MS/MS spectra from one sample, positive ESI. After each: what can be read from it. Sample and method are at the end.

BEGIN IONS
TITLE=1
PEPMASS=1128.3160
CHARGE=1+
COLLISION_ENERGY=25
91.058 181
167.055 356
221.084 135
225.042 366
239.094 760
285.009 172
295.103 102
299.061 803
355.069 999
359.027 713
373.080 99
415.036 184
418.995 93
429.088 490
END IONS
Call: Likely siloxane background ion. Retention 15.2 min.

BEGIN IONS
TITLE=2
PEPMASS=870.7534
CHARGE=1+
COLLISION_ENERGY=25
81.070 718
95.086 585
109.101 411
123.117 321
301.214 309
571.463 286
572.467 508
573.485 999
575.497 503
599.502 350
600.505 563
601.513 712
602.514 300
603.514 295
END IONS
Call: Ion formula C55H100NO6+; adduct and structure open. Class: Glycerolipids. Retention 15.3 min.
Peaks: 599.502 C39H67O4+; 572.467 C36H62NO4+; 571.463 C36H61NO4+•; 123.117 C9H15+; 109.101 C8H13+; 95.086 C7H11+; 81.070 C6H9+

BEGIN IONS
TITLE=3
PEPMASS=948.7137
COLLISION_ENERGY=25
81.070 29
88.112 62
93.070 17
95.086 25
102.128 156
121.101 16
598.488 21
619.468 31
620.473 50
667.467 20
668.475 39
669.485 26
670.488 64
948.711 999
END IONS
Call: Ion formula C61H96NaO6+; adduct and structure open. What was isolated is the M+1 isotope of that ion. The spectrum may be mixed. Retention 15.1 min.

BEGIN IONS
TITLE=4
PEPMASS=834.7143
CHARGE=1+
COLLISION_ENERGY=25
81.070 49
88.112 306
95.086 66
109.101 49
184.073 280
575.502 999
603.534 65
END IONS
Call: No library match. No formula scored well. By mass alone: 95.086 C7H11+, 88.112 C5H14N+. Retention 15.2 min.

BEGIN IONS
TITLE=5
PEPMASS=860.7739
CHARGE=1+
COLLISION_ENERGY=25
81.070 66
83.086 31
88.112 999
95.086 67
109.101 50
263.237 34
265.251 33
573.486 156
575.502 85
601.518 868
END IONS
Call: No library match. No formula scored well. By mass alone: 95.086 C7H11+, 88.112 C5H14N+, 81.070 C6H9+. Retention 15.3 min.

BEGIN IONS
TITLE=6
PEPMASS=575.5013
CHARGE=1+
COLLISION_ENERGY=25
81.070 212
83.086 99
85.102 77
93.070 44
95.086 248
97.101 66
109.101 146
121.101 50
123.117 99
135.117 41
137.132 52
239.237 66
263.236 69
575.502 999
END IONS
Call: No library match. Candidate ion formulas, none certain: C37H67O4+ 0.90. If right, neutral C37H66O4, [M+H]+. If C37H67O4+: peaks explained: 239.237 C16H31O+, 137.132 C10H17+, 135.117 C10H15+, 123.117 C9H15+, 121.101 C9H13+, 109.101 C8H13+, 97.101 C7H13+, 95.086 C7H11+, 93.070 C7H9+, 85.102 C6H13+, 83.086 C6H11+, 81.070 C6H9+. Retention 15.2 min.

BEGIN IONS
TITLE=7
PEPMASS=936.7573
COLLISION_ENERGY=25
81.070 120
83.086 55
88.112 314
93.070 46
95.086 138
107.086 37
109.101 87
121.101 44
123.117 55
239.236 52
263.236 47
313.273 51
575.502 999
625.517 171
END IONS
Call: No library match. No formula scored well. By mass alone: 123.117 C9H15+, 109.101 C8H13+, 95.086 C7H11+, 88.112 C5H14N+, 83.086 C6H11+, 81.070 C6H9+. Retention 15.1 min.

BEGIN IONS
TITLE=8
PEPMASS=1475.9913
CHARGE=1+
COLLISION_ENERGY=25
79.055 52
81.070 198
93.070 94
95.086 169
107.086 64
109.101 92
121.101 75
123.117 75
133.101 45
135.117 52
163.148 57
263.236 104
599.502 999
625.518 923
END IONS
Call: Ion formula probably C83H145O17P2+. Some main peaks are unassigned, so the spectrum may be mixed. Retention 15.2 min.

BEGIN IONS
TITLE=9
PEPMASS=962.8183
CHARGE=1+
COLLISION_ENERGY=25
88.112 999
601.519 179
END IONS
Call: Ion formula probably C62H108NO6+. Retention 15.2 min.
Peaks: 601.519 C39H69O4+

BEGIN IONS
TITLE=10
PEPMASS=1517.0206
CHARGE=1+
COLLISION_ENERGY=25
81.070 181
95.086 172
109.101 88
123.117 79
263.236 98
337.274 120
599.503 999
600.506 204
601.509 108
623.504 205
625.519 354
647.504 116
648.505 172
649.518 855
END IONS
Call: Ion formula probably C85H148NO17P2+. Some main peaks are unassigned, so the spectrum may be mixed. Retention 15.0 min.

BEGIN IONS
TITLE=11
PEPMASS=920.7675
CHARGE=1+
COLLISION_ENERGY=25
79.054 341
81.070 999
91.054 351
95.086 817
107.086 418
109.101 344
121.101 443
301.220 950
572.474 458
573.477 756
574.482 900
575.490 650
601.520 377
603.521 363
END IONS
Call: Ion formula probably C59H102NO6+. Retention 15.0 min.
Peaks: 603.521 C38H69NO4+•; 601.520 C39H69O4+; 575.490 C36H65NO4+•; 574.482 C36H64NO4+; 573.477 C36H63NO4+•; 121.101 C9H13+; 109.101 C8H13+; 107.086 C8H11+; 95.086 C7H11+; 91.054 C7H7+; 81.070 C6H9+; 79.054 C6H7+

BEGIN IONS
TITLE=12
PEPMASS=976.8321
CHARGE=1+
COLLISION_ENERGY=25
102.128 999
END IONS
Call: Ion formula probably C63H110NO6+. Retention 15.2 min.
Peaks: 102.128 C6H16N+

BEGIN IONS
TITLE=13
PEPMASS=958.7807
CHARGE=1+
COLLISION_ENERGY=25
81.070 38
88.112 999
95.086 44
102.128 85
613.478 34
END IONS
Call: Ion formula probably C62H104NO6+. Retention 15.0 min.
Peaks: 95.086 C7H11+

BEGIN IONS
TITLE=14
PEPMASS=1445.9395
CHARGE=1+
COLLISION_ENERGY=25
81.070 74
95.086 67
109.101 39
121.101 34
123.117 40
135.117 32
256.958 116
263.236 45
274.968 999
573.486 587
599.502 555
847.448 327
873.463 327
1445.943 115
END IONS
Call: Ion C79H140NaO17P2+, likely [M+Na]+ of C79H140O17P2; structure open. Some main peaks are unassigned, so the spectrum may be mixed. Retention 15.0 min.

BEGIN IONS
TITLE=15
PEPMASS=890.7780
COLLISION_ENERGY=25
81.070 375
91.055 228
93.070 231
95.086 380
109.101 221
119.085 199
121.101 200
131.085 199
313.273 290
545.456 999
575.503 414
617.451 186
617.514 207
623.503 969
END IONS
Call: Ion formula probably C55H104NO7+. The spectrum may be mixed. Retention 15.3 min.
Peaks: 617.514 C39H69O5+; 575.503 C37H67O4+; 545.456 C35H61O4+; 131.085 C10H11+; 121.101 C9H13+; 119.085 C9H11+; 109.101 C8H13+; 95.086 C7H11+; 93.070 C7H9+; 91.055 C7H7+; 81.070 C6H9+

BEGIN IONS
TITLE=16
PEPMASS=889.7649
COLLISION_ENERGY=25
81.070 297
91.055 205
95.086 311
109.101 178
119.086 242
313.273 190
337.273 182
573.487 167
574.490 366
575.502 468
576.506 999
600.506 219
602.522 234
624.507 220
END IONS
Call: Ion formula C55H102NO7+; adduct and structure open. What was isolated is the M+1 isotope of that ion. Retention 15.1 min.

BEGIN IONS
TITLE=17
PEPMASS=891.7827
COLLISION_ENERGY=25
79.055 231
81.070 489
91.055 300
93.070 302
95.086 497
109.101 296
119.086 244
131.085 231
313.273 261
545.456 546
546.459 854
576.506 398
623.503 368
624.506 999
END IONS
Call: Ion formula C55H104NO7+; adduct and structure open. What was isolated is the M+1 isotope of that ion. The spectrum may be mixed. Retention 15.3 min.

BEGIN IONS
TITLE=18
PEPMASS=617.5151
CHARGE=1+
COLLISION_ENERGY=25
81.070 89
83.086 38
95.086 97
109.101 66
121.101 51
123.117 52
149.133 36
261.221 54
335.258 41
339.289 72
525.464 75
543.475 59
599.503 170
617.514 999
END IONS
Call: Ion formula probably C39H69O5+. Retention 15.1 min.
Peaks: 617.514 precursor; 599.503 C39H67O4+ (loss of H2O); 339.289 C21H39O3+; 335.258 C21H35O3+; 261.221 C18H29O+; 149.133 C11H17+; 123.117 C9H15+; 121.101 C9H13+; 109.101 C8H13+; 95.086 C7H11+; 83.086 C6H11+; 81.070 C6H9+

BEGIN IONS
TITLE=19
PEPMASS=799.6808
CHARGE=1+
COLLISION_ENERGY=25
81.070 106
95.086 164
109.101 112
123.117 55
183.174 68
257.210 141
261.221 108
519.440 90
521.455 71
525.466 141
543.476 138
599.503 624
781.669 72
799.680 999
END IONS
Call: Ion C51H91O6+, likely [M+H]+ of C51H90O6; structure open. Retention 15.3 min.
Peaks: 799.680 precursor; 781.669 C51H89O5+ (loss of H2O); 599.503 C39H67O4+; 543.476 C36H63O3+; 525.466 C36H61O2+; 521.455 C33H61O4+; 519.440 C33H59O4+; 261.221 C18H29O+; 183.174 C12H23O+; 123.117 C9H15+; 109.101 C8H13+; 95.086 C7H11+; 81.070 C6H9+

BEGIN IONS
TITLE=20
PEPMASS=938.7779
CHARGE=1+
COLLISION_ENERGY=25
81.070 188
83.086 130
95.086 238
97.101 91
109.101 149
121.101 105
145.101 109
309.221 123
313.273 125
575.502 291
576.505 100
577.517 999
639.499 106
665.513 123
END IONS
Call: Ion formula probably C57H105NNaO7+. Another ion of the same compound would help confirm this. Retention 15.1 min.
Peaks: 665.513 C41H70NaO5+; 639.499 C39H68NaO5+; 577.517 C35H70NaO4+; 313.273 C19H37O3+; 145.101 C11H13+; 121.101 C9H13+; 109.101 C8H13+; 97.101 C7H13+; 95.086 C7H11+; 83.086 C6H11+; 81.070 C6H9+

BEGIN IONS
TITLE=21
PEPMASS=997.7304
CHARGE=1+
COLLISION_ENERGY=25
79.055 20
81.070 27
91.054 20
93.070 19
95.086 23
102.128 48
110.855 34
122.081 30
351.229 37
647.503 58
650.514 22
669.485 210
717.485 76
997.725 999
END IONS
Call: Ion formula probably C65H98NaO6+. Retention 15.1 min.
Peaks: 997.725 precursor; 717.485 C47H66NaO4+; 669.485 C43H66NaO4+; 351.229 C22H32NaO2+; 95.086 C7H11+; 93.070 C7H9+; 91.054 C7H7+; 81.070 C6H9+; 79.055 C6H7+

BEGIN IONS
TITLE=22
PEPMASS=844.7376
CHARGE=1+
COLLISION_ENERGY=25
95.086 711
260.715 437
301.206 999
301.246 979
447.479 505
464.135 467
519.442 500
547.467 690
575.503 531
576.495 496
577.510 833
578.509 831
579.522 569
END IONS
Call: Ion formula C53H98NO6+; adduct and structure open. Retention 15.2 min.

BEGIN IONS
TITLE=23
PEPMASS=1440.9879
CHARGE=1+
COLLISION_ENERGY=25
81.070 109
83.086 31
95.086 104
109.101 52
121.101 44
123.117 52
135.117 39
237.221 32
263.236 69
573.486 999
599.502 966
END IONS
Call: Ion formula probably C79H144NO17P2+. Some main peaks are unassigned, so the spectrum may be mixed. Retention 15.0 min.

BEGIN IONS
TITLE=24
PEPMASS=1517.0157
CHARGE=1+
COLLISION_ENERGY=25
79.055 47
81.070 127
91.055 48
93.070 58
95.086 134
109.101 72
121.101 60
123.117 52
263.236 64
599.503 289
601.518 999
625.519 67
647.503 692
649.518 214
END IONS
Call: Ion formula probably C85H148NO17P2+. Some main peaks are unassigned, so the spectrum may be mixed. Retention 15.2 min.

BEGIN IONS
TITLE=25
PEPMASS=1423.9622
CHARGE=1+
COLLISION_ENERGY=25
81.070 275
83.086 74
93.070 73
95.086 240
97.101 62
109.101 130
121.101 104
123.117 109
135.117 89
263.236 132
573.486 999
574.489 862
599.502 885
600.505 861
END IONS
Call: Ion formula C79H141O17P2+; adduct and structure open. Some main peaks are unassigned, so the spectrum may be mixed. Retention 15.0 min.

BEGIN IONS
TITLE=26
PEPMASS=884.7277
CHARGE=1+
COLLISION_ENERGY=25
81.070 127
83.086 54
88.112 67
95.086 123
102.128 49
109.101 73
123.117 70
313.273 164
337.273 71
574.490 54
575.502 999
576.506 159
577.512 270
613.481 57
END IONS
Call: Ion formula probably C53H99NNaO7+. Another ion of the same compound would help confirm this. Retention 15.0 min.
Peaks: 613.481 C37H66NaO5+; 575.502 C35H68NaO4+; 313.273 C19H37O3+; 123.117 C9H15+; 109.101 C8H13+; 102.128 C6H16N+; 95.086 C7H11+; 88.112 C5H14N+; 83.086 C6H11+; 81.070 C6H9+

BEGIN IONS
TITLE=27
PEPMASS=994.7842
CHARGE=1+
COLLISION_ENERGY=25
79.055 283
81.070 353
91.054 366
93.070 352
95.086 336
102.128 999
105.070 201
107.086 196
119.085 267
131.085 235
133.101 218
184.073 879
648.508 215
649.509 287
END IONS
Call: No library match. No formula scored well. By mass alone: 133.101 C10H13+, 131.085 C10H11+, 119.085 C9H11+, 107.086 C8H11+, 105.070 C8H9+, 102.128 C6H16N+, 95.086 C7H11+, 93.070 C7H9+, 91.054 C7H7+, 81.070 C6H9+, 79.055 C6H7+. Retention 15.0 min.

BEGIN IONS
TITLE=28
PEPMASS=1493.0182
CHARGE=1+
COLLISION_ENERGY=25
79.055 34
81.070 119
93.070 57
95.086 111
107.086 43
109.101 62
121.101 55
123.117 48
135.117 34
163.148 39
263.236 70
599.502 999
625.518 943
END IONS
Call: Ion formula probably C83H148NO17P2+. Some main peaks are unassigned, so the spectrum may be mixed. Retention 15.3 min.

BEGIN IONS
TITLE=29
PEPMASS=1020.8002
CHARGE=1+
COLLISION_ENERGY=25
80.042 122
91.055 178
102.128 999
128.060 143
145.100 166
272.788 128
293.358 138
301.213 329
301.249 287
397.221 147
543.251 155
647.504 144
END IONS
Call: Ion formula probably C67H106NO6+. This scan alone may not settle the call. Retention 15.1 min.

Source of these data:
Source: Mus musculus
MS platform: Thermo Q Exactive Plus Orbitrap
Study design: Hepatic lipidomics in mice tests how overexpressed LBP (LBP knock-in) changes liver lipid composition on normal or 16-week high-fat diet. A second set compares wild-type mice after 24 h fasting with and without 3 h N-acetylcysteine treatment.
Method: positive mode, reversed phase C18
Genotype: wild type
Material: liver
Treatment: 24 h fasting, no NAC
Sample: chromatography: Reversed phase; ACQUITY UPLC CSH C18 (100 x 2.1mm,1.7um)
Title: Lipidomics study on the effect of LBP protein on hepatic lipid composition in mice
